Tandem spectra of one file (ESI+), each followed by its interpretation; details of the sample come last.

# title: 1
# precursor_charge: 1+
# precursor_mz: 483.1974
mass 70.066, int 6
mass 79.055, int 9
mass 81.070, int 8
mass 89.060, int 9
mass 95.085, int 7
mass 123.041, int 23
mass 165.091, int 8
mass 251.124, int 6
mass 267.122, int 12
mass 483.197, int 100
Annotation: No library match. No confident formula. Fragments with one fitting formula: 95.085 C7H11+, 89.060 C4H9O2+, 81.070 C6H9+, 70.066 C4H8N+. Commonly read as 89.060 (polyethylene glycol unit), 70.066 (proline immonium), though other structures fit. Retention time: 3.5 min.

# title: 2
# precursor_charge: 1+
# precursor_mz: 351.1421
mass 107.086, int 9, id C8H11+
mass 131.086, int 8, id C10H11+
mass 149.096, int 16, id C10H13O+
mass 167.107, int 9, id C10H15O2+
mass 183.102, int 7, id C10H15O3+
mass 209.118, int 12, id C12H17O3+
mass 291.121, int 55, id C14H20NaO5+ loss of C2H4O2
mass 293.175, int 15
mass 333.206, int 11
mass 351.144, int 100, id C16H24NaO7+ (precursor)
Annotation: C16H24NaO7+; most likely C16H24O7 as [M+Na]+. No structure assigned. Retention time: 3.6 min.

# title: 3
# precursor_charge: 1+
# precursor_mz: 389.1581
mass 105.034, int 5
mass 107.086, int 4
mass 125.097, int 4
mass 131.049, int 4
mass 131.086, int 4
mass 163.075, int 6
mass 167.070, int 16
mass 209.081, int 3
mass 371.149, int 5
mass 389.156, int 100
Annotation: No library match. No confident formula. Fragments with one fitting formula: 167.070 C9H11O3+, 131.086 C10H11+, 131.049 C9H7O+, 125.097 C8H13O+, 107.086 C8H11+. Retention time: 3.6 min.

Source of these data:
Sample origin: Homo sapiens
Instrument: Q Exactive
Extract: ethanol-water (1:1)
Method: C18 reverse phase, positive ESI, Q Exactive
Treatment: bacteriophage therapy with antibiotics
Material: skin swab
Time: day 31
Clinical group: Staphylococcus aureus device infection
Data set: Bacteriophage
